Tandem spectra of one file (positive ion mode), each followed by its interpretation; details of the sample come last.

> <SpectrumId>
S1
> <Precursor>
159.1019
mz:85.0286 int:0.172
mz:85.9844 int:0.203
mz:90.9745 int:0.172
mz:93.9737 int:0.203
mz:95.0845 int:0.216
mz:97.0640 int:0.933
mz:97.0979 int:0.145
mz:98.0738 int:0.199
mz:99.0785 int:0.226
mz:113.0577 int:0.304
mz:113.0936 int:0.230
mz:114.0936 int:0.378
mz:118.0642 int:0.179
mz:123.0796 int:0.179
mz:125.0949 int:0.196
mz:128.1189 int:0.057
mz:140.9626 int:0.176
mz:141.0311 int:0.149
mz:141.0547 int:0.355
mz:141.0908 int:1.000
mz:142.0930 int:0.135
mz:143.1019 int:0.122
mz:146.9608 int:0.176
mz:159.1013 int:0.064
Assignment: The ion is C8H15O3+. RT 88 s.

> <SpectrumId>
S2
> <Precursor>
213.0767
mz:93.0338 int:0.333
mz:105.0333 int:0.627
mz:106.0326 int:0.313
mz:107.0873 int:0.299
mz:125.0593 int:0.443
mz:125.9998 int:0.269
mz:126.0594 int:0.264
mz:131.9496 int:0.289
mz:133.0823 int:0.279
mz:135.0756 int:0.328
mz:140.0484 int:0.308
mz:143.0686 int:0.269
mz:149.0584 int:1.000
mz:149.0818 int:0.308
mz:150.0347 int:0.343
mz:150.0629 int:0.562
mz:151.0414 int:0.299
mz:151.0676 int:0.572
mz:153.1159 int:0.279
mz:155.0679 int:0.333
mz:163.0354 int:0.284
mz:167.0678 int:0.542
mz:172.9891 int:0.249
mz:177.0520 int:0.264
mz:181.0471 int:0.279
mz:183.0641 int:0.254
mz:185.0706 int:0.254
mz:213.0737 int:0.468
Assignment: Best ion formula, uncertain: C10H13O5+. Much of the strong signal is not assigned to this ion. RT 77 s.

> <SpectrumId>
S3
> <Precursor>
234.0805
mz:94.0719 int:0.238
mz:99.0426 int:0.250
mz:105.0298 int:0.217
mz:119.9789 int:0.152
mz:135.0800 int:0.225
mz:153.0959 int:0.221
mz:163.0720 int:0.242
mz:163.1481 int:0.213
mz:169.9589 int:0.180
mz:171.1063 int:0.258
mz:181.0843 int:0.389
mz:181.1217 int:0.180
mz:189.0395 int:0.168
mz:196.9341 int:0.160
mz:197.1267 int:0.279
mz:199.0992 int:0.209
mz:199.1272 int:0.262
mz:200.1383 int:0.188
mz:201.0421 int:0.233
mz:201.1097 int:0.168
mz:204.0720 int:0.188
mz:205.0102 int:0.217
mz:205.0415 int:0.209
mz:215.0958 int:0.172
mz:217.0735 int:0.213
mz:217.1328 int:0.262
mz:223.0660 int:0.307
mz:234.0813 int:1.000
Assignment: Unknown. RT 103 s.

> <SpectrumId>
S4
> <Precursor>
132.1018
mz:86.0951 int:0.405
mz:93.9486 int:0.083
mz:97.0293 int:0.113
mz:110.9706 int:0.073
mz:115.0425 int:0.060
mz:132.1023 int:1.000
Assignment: The ion is C6H14NO2+. This scan alone may not settle the call. RT 123 s.

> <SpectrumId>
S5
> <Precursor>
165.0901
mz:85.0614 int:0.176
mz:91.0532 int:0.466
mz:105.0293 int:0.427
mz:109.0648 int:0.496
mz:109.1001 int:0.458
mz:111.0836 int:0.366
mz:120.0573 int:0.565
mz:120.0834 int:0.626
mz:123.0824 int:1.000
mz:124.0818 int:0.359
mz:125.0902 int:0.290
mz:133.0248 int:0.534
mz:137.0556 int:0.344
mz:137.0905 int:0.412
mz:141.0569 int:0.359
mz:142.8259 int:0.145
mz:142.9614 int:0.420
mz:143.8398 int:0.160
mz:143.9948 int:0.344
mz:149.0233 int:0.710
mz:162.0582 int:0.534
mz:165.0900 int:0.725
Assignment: Best ion formula, uncertain: C8H14NaO2+. Another ion of the same compound would help confirm this. Much of the strong signal is not assigned to this ion. RT 101 s.

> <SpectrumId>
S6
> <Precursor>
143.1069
mz:77.0586 int:0.020
mz:83.0489 int:0.083 [C5H7O+ (loss of C3H8O)]
mz:83.0885 int:0.089
mz:84.9589 int:0.029
mz:85.0648 int:0.060 [C5H9O+ (loss of C3H6O)]
mz:95.0811 int:0.030
mz:97.0626 int:0.035
mz:97.1004 int:0.124 [C7H13+ (loss of CH2O2)]
mz:98.0673 int:0.023
mz:99.0448 int:0.023
mz:101.0030 int:0.038
mz:101.0710 int:0.033
mz:102.9683 int:0.037
mz:105.0685 int:0.038
mz:106.9619 int:0.032
mz:107.0850 int:0.257 [C8H11+ (loss of 2 H2O)]
mz:108.0902 int:0.021
mz:114.0979 int:0.020
mz:124.9927 int:0.037
mz:125.0624 int:0.025
mz:125.0959 int:0.579 [C8H13O+ (loss of H2O)]
mz:126.0996 int:0.058
mz:127.0725 int:0.033
mz:130.8513 int:0.025
mz:133.0158 int:0.029
mz:133.1144 int:0.040
mz:140.0320 int:0.033
mz:143.1065 int:1.000 [C8H15O2+ precursor]
Assignment: C8H15O2+; most likely C8H14O2 as [M+H]+. No structure assigned. This scan alone may not settle the call. (p = 0.92). RT 76 s.
Structure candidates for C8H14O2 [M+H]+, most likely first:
0.09 gamma-Octanolactone, CCCCC1CCC(=O)O1
0.04 3,6-Octanedione, CCC(=O)CCC(=O)CC
0.03 6-methylheptane-2,5-dione, CC(=O)CCC(=O)C(C)C
0.03 3-methylheptane-2,6-dione, CC(=O)CCC(C)C(C)=O
0.03 2,5-Octanedione, CCCC(=O)CCC(C)=O
0.78 other

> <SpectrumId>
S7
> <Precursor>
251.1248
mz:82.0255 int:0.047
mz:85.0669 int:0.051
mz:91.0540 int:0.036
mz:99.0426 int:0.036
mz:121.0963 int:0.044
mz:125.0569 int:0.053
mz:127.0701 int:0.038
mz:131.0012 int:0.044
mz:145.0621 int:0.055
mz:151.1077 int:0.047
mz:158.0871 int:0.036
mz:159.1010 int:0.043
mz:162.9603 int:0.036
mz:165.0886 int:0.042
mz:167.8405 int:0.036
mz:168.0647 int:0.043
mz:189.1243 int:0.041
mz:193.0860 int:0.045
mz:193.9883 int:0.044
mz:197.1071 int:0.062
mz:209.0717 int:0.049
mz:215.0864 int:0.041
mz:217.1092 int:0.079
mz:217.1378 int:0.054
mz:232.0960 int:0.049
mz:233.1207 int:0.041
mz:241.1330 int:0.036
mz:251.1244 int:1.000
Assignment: Best ion formula, uncertain: C12H20NaO4+. This scan alone may not settle the call. RT 124 s.

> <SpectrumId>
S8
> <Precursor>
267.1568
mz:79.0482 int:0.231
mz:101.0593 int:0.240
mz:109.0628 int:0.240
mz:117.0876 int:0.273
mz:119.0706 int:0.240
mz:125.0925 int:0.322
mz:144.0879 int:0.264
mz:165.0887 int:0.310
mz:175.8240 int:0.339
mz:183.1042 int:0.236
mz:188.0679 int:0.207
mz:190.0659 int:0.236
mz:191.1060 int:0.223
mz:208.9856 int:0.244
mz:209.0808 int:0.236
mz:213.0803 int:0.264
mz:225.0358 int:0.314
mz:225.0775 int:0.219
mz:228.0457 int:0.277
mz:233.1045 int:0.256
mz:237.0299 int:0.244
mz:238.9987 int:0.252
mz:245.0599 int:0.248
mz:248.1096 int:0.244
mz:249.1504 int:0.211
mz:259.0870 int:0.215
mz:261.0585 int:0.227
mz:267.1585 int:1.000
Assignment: Best ion formula, uncertain: C13H24NaO4+. This scan alone may not settle the call. Much of the strong signal is not assigned to this ion. RT 105 s.

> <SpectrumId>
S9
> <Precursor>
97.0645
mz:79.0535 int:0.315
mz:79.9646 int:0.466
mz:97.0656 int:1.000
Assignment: Best ion formula, uncertain: C6H9O+. May be an in-source fragment. RT 105 s.

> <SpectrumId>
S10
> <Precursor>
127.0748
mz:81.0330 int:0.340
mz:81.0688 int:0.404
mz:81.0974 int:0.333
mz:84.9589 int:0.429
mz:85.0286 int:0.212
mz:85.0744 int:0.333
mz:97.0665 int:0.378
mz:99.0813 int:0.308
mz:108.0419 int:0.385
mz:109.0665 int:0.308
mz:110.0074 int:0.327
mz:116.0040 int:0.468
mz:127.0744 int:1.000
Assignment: Best ion formula, uncertain: C7H11O2+. This scan alone may not settle the call. RT 57 s.

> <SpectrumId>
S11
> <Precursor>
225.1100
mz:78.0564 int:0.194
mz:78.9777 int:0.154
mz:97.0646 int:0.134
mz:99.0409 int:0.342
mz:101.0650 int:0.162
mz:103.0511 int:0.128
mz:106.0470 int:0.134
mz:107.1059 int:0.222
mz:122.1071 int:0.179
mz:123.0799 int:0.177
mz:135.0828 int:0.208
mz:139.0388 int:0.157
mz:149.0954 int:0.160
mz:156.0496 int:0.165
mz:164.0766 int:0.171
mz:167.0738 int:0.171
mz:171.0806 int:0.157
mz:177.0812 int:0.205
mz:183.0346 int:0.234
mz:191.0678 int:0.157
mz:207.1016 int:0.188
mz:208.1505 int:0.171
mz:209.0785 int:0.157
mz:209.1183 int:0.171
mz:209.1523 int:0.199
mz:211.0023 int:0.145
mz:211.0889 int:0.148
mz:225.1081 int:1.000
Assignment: Best ion formula, uncertain: C10H18NaO4+. This spectrum alone may not be enough to confirm it. RT 109 s.

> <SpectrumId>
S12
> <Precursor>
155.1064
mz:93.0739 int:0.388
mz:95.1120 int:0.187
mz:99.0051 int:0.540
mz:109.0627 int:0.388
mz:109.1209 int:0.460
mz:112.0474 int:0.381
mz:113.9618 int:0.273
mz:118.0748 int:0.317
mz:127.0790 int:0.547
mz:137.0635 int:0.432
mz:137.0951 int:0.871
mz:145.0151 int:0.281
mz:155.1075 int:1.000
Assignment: The ion is C9H15O2+. This scan alone may not settle the call. Much of the strong signal is not assigned to this ion. RT 94 s.

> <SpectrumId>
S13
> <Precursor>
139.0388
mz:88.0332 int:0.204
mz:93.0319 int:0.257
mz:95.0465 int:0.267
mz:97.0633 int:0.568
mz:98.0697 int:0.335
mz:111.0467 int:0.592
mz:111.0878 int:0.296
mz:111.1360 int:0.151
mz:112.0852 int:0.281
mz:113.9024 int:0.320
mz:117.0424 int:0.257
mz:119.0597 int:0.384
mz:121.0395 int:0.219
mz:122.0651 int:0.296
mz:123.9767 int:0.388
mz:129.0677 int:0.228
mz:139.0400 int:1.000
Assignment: The ion is C7H7O3+. This scan alone may not settle the call. RT 86 s.

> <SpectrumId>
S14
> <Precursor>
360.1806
mz:105.0330 int:0.193 [C7H5O+]
mz:105.0513 int:0.045
mz:106.0346 int:0.038
mz:116.0767 int:0.035
mz:119.0510 int:0.038
mz:132.1005 int:0.045
mz:149.1277 int:0.042
mz:153.0910 int:0.036
mz:158.0846 int:0.038
mz:163.0753 int:1.000 [C10H11O2+]
mz:164.0794 int:0.128
mz:167.0681 int:0.063
mz:170.0885 int:0.040
mz:177.0650 int:0.040
mz:181.0491 int:0.236 [C9H9O4+]
mz:181.0902 int:0.038
mz:182.0570 int:0.083
mz:199.0571 int:0.047
mz:208.0956 int:0.036
mz:209.1579 int:0.037
mz:275.0022 int:0.036
mz:279.1083 int:0.045
mz:289.1499 int:0.035
mz:294.1810 int:0.047
mz:307.1889 int:0.044
mz:308.1687 int:0.036
mz:336.0939 int:0.050
mz:343.0957 int:0.087
Assignment: Best ion formula, uncertain: C20H26NO5+. (p = 0.76). RT 125 s.

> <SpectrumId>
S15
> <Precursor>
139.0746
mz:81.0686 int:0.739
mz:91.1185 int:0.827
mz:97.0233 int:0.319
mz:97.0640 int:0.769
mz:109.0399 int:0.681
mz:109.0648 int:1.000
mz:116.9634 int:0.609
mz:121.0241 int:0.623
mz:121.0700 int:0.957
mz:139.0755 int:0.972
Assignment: Best ion formula, uncertain: C8H11O2+. This scan alone may not settle the call. RT 93 s.

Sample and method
Source: Homo sapiens
Acquired on: maXis
Preparation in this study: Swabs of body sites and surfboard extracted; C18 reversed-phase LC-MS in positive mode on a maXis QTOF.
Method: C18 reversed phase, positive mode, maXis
Material: surfboard surface swab
Project: Surferbiome Ireland
